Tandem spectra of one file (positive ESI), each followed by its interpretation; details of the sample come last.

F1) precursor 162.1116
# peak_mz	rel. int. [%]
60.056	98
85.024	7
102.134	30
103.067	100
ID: Ion formula probably C7H16NO3+. A better scan would help confirm this. Much of the strong signal is not assigned to this ion. Retention time: 1.9 min.

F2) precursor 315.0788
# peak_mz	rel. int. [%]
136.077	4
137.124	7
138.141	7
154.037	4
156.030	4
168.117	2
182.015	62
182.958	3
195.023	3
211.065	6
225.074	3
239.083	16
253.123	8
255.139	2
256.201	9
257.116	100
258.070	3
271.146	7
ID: Ion formula probably C10H16N2NaO8+. A better scan would help confirm this. Much of the strong signal is not assigned to this ion. Retention time: 1.9 min.

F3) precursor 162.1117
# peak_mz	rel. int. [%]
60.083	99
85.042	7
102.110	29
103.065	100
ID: Ion formula probably C7H16NO3+. A better scan would help confirm this. Much of the strong signal is not assigned to this ion. Retention time: 1.9 min.

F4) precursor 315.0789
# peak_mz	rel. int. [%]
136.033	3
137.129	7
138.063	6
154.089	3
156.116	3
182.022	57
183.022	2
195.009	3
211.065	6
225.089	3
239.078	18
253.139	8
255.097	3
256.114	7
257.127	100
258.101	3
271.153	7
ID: The ion is C10H16N2NaO8+. A better scan would help confirm this. Much of the strong signal is not assigned to this ion. Retention time: 2.0 min.

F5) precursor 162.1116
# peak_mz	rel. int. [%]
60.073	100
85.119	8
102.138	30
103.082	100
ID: Ion formula probably C7H16NO3+. A better scan would help confirm this. Much of the strong signal is not assigned to this ion. Retention time: 2.0 min.

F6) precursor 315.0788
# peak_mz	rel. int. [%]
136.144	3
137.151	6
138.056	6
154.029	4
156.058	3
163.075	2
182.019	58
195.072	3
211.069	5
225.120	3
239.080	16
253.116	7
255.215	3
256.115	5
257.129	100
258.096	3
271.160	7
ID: The ion is C10H16N2NaO8+. A better scan would help confirm this. Much of the strong signal is not assigned to this ion. Retention time: 2.0 min.

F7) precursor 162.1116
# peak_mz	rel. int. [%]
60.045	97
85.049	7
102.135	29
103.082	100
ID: Ion formula probably C7H16NO3+. A better scan would help confirm this. Much of the strong signal is not assigned to this ion. Retention time: 2.0 min.

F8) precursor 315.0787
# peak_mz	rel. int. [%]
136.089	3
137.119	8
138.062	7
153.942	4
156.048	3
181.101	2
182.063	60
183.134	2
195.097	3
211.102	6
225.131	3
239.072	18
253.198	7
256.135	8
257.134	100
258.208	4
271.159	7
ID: Ion formula probably C10H16N2NaO8+. A better scan would help confirm this. Much of the strong signal is not assigned to this ion. Retention time: 2.0 min.

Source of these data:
Sample origin: Homo sapiens
Instrument: LTQ Orbitrap Velos (Thermo Scientific)
Material: maternal plasma
Title: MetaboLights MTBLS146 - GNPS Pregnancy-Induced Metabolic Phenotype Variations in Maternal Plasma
Keywords: Homo sapiens
